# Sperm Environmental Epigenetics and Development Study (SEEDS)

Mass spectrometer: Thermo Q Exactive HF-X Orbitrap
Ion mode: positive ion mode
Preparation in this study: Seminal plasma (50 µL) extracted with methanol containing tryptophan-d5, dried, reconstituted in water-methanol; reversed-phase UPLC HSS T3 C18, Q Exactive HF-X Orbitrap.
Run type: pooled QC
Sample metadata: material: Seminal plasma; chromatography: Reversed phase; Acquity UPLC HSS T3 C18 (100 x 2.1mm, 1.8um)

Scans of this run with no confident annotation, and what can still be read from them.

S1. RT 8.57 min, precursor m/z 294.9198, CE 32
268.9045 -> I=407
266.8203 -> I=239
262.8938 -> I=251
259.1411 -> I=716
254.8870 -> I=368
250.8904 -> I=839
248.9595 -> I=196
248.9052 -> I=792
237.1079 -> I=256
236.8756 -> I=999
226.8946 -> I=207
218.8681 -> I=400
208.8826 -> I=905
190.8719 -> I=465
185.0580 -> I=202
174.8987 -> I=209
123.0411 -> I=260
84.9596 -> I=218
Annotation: Likely inorganic or metal-containing ion. Estimated probability 0.80. The spectrum may be mixed.

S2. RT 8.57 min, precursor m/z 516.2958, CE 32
516.2959 -> I=999 C29H42NO7+ precursor
498.2852 -> I=131 C29H40NO6+ (loss of H2O)
400.2115 -> I=280 C23H30NO5+
354.2066 -> I=101 C22H28NO3+
236.1655 -> I=44 C14H22NO2+
235.1566 -> I=38 C14H21NO2+•
165.0551 -> I=30 C9H9O3+
147.0445 -> I=28 C9H7O2+
129.1021 -> I=71
123.0439 -> I=38 C7H7O2+
121.0655 -> I=32 C8H9O+
120.0811 -> I=39 C8H10N+
110.0713 -> I=28
99.0803 -> I=39 C6H11O+
86.0960 -> I=31 C5H12N+
84.0807 -> I=57 C5H10N+
81.0701 -> I=100 C6H9+
70.0653 -> I=47 C4H8N+
Annotation: Ion C29H42NO7+, likely [M+H]+ of C29H41NO7; structure open. Estimated probability 0.78.

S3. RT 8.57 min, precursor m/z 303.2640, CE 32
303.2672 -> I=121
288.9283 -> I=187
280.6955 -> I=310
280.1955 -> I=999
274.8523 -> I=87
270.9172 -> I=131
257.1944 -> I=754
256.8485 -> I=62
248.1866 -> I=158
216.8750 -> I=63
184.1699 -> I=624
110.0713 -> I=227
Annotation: Tentative composition C16H35N2O3+. A better scan would help confirm this. Much of the strong signal is not assigned to this ion. The spectrum may be mixed.

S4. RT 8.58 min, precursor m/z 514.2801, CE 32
514.2806 -> I=999 C29H40NO7+ precursor
496.2661 -> I=68
468.2785 -> I=32
453.6615 -> I=20
398.2014 -> I=40
272.1266 -> I=47 C13H20O6+•
258.1118 -> I=19 C15H16NO3+
234.0781 -> I=37
226.1252 -> I=16
188.0714 -> I=21 C11H10NO2+
123.0435 -> I=18 C7H7O2+
110.0724 -> I=20
108.0803 -> I=20 C7H10N+
107.0489 -> I=27 C7H7O+
86.0968 -> I=18 C5H12N+
85.0653 -> I=14 C5H9O+
84.0803 -> I=22 C5H10N+
69.0701 -> I=14 C5H9+
Annotation: Tentative composition C29H40NO7+. A better scan would help confirm this. Estimated probability 0.79.

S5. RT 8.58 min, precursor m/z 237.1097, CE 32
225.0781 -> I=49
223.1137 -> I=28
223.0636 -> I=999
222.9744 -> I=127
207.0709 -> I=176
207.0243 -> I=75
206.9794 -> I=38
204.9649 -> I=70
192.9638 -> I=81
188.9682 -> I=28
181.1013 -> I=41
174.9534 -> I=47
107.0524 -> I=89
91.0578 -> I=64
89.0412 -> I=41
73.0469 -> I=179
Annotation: Likely siloxane background ion. Estimated probability 0.95. The spectrum may be mixed.

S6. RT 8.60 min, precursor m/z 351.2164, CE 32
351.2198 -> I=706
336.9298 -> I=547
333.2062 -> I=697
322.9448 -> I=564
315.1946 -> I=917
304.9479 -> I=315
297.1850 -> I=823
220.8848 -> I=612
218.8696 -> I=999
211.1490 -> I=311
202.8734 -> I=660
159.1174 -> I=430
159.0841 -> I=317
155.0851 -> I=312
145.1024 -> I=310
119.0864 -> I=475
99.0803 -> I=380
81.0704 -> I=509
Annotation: Mass differences fit H2O to 333.2062, 2 H2O to 315.1946, 3 H2O to 297.1850. Low-mass fragments fit 159.1174 C12H15+, 99.0803 C6H11O+, 81.0704 C6H9+. No confident formula. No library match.

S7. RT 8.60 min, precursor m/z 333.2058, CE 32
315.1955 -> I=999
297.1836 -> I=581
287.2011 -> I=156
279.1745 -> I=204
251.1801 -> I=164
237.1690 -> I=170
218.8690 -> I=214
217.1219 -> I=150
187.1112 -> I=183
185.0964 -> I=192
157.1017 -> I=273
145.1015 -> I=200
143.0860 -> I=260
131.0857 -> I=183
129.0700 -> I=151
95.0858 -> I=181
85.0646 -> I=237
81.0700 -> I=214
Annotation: Mass differences fit H2O to 315.1955, CH2O2 to 287.2011, 3 H2O to 279.1745. Low-mass fragments fit 157.1017 C12H13+, 145.1015 C11H13+, 143.0860 C11H11+, 131.0857 C10H11+, 129.0700 C10H9+, 95.0858 C7H11+, 85.0646 C5H9O+, 81.0700 C6H9+. No confident formula. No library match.

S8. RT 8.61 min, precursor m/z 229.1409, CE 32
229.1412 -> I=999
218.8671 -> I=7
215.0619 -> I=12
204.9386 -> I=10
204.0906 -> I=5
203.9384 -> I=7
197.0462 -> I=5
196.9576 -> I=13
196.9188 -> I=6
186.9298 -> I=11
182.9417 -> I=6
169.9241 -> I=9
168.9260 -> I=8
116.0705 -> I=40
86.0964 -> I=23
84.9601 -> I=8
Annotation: Likely inorganic or metal-containing ion. A better scan would help confirm this. Estimated probability 0.78.

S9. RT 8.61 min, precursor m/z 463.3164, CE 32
463.3173 -> I=999 C26H43N2O5+ precursor
445.2542 -> I=79
418.2953 -> I=343 C25H40NO4+ (loss of CH3NO)
412.7128 -> I=28
399.2349 -> I=44
334.2383 -> I=69 C20H32NO3+
221.1064 -> I=35
120.0818 -> I=21 C8H10N+
110.0717 -> I=74
106.0499 -> I=23 C3H8NO3+
102.0550 -> I=28 C4H8NO2+
84.0807 -> I=62 C5H10N+
84.0443 -> I=126 C4H6NO+
60.0447 -> I=25 C2H6NO+
53.9294 -> I=18
Annotation: Tentative composition C26H43N2O5+. A better scan would help confirm this. Estimated probability 0.73.

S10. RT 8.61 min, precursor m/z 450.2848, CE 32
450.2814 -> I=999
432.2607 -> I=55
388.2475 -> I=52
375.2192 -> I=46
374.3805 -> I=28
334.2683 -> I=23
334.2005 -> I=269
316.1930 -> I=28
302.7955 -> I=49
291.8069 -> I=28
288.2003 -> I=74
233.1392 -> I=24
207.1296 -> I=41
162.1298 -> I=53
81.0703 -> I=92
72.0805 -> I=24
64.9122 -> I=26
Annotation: Candidate ion formulas, none certain: C25H40NO6+ (44% of fragment height). Assuming C25H40NO6+: peaks explained: 388.2475 C23H34NO4+, 334.2005 C19H28NO4+, 233.1392 C11H21O5+, 81.0703 C6H9+, 72.0805 C4H10N+. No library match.

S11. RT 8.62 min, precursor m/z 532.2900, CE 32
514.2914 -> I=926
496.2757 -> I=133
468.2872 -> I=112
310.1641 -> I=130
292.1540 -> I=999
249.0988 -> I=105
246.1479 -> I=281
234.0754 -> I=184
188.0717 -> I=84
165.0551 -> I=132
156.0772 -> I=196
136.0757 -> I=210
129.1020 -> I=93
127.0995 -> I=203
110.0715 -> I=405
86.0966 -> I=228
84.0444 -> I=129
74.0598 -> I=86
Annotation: Low-mass fragments fit 156.0772 C6H10N3O2+, 136.0757 C8H10NO+, 129.1020 C6H13N2O+, 110.0715 C5H8N3+, 86.0966 C5H12N+, 84.0444 C4H6NO+, 74.0598 C3H8NO+. Often a marker: 136.0757 (tyrosine immonium), 110.0715 (histidine immonium), 86.0966 (leucine or isoleucine immonium); isomers are possible. No confident formula. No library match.

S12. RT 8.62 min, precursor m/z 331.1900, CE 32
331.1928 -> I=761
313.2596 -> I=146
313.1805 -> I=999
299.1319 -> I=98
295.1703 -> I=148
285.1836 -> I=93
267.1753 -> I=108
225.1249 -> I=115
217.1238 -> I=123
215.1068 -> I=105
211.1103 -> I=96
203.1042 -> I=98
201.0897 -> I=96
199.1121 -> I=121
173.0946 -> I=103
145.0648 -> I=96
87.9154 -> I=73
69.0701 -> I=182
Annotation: Mass differences fit H2O to 313.1805, 2 H2O to 295.1703, CH2O2 + H2O to 267.1753. Candidate ion formulas, none certain: C20H27O4+ (49% of fragment height). If right, neutral C20H26O4, [M+H]+. Assuming C20H27O4+: fragments: 313.1805 C20H25O3+, 295.1703 C20H23O2+, 267.1753 C19H23O+, 215.1068 C14H15O2+, 199.1121 C14H15O+, 145.0648 C10H9O+, 69.0701 C5H9+. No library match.

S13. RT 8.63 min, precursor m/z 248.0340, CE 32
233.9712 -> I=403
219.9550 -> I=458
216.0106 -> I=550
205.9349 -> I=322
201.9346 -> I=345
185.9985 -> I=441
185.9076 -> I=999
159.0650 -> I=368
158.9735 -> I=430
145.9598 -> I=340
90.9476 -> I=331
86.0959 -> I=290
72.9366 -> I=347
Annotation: Likely inorganic or metal-containing ion. A better scan would help confirm this. Estimated probability 0.78.

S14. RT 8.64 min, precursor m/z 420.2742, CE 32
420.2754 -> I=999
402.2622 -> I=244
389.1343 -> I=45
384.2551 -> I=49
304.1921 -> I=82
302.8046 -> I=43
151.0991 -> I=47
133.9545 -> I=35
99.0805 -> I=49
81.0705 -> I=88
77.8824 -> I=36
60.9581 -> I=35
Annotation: Tentative composition C24H38NO5+.

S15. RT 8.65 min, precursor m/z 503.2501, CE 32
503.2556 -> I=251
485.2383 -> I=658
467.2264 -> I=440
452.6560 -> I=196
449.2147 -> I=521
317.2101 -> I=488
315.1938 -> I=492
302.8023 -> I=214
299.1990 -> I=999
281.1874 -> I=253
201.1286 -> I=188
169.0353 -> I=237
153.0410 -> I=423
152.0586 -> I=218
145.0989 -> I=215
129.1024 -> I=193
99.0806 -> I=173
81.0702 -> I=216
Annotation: Low-mass fragments fit 129.1024 C6H13N2O+, 99.0806 C6H11O+, 81.0702 C6H9+. No confident formula. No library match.

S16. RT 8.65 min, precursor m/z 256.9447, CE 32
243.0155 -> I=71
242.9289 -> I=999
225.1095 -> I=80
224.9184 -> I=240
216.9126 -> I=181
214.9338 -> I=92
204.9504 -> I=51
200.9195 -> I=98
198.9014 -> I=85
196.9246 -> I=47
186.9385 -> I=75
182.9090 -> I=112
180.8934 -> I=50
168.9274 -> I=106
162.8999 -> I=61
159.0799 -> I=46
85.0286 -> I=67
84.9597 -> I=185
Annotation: Likely inorganic or metal-containing ion. Estimated probability 0.80.

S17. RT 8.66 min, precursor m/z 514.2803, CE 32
514.2802 -> I=999 C29H40NO7+ precursor
496.2801 -> I=60
468.2766 -> I=34
398.1965 -> I=110 C23H28NO5+
350.2274 -> I=22
272.1274 -> I=62 C16H18NO3+
234.1488 -> I=17 C14H20NO2+
232.1327 -> I=17 C14H18NO2+
226.1226 -> I=18 C15H16NO+
224.1665 -> I=14
165.0540 -> I=16 C9H9O3+
123.0443 -> I=16 C7H7O2+
121.0651 -> I=21 C8H9O+
110.0714 -> I=16
108.0806 -> I=44 C7H10N+
107.0491 -> I=18 C7H7O+
99.0801 -> I=16 C6H11O+
81.0700 -> I=48 C6H9+
Annotation: Tentative composition C29H40NO7+. Estimated probability 0.81.

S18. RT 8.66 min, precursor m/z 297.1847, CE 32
297.1849 -> I=999 C20H25O2+ precursor
283.0305 -> I=192
281.0511 -> I=133
279.1753 -> I=143 C20H23O+ (loss of H2O)
269.1904 -> I=44 C19H25O+ (loss of CO)
266.9915 -> I=52
265.0205 -> I=55
213.1272 -> I=69 C15H17O+ (loss of C5H8O)
199.1120 -> I=127 C14H15O+ (loss of C6H10O)
195.1173 -> I=45 C15H15+
185.0960 -> I=57 C13H13O+
183.1174 -> I=61 C14H15+
181.1019 -> I=61 C14H13+
171.1173 -> I=47 C13H15+
169.1009 -> I=103 C13H13+
157.1012 -> I=51 C12H13+
155.0853 -> I=56 C12H11+
143.0861 -> I=59 C11H11+
Annotation: The ion is C20H25O2+. Estimated probability 1.00.

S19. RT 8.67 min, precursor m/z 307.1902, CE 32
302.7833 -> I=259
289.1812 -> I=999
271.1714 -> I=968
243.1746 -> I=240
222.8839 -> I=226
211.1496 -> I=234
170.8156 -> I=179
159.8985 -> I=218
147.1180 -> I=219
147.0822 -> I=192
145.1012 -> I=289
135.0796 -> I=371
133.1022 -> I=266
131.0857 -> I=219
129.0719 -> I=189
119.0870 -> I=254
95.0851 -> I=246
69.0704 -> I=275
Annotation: Tentative composition C18H27O4+.

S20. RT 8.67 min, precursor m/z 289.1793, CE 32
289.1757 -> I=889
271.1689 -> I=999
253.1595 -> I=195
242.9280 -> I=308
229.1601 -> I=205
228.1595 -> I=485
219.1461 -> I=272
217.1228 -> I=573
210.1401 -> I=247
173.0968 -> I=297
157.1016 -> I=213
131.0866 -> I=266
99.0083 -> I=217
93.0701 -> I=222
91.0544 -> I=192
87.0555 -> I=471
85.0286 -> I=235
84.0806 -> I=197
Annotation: Mass differences fit H2O to 271.1689, 2 H2O to 253.1595. Low-mass fragments fit 157.1016 C12H13+, 99.0083 C4H3O3+, 93.0701 C7H9+, 91.0544 C7H7+, 87.0555 C3H7N2O+, 85.0286 C4H5O2+, 84.0806 C5H10N+. Often a marker: 91.0544 (benzyl or tropylium), 84.0806 (lysine or pipecolate immonium); isomers are possible. No confident formula. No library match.

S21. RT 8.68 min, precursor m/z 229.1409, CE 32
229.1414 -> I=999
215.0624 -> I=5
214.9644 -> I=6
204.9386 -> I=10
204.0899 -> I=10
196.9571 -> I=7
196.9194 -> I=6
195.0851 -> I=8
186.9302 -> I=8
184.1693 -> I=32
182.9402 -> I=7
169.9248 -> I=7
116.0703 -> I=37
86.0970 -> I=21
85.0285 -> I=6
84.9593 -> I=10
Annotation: Likely inorganic or metal-containing ion. A better scan would help confirm this. Estimated probability 0.78.

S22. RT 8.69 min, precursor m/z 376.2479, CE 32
376.2493 -> I=999 C22H34NO4+ precursor
250.1823 -> I=17
249.1738 -> I=79
206.1542 -> I=20 C13H20NO+
204.1392 -> I=20 C13H18NO+
191.1316 -> I=25 C12H17NO+•
190.1217 -> I=37
178.1228 -> I=23 C11H16NO+
177.1150 -> I=41
176.1070 -> I=44 C11H14NO+
164.1068 -> I=126 C10H14NO+
163.0999 -> I=17 C10H13NO+•
162.0919 -> I=18 C10H12NO+
151.0990 -> I=67 C9H13NO+•
138.0910 -> I=20 C8H12NO+
125.0836 -> I=21
120.0800 -> I=16 C8H10N+
85.0283 -> I=32 C4H5O2+
Annotation: Ion C22H34NO4+, likely [M+H]+ of C22H33NO4; structure open. Estimated probability 0.75.

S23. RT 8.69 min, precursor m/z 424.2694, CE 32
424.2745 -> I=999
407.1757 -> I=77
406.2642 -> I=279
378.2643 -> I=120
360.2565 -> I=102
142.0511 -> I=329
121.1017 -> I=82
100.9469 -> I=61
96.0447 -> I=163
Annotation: Mass differences fit CH2O2 to 378.2643. Low-mass fragments fit 121.1017 C9H13+, 96.0447 C5H6NO+. No confident formula. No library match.

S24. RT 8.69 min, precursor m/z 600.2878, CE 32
469.1916 -> I=150 C20H29N4O9+
441.1984 -> I=160 C19H29N4O8+
423.1898 -> I=170 C21H29NO8+•
356.1104 -> I=381
328.1122 -> I=127
245.1855 -> I=255 C12H25N2O3+
227.0656 -> I=135 C9H11N2O5+
181.0611 -> I=112 C8H9N2O3+
132.1028 -> I=49 C6H14NO2+
130.0507 -> I=64 C5H8NO3+
110.0715 -> I=207 C5H8N3+
102.0553 -> I=209 C4H8NO2+
86.0965 -> I=999 C5H12N+
84.0446 -> I=200 C4H6NO+
72.0809 -> I=93 C4H10N+
70.0658 -> I=113 C4H8N+
Annotation: Ion C26H42N5O11+, likely [M+H]+ of C26H41N5O11; structure open. Estimated probability 0.89.

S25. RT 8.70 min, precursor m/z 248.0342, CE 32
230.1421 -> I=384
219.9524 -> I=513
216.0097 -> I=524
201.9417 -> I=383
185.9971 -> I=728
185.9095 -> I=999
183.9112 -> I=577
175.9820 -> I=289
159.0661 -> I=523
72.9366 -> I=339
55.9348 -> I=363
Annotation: Likely inorganic or metal-containing ion. Estimated probability 0.80.
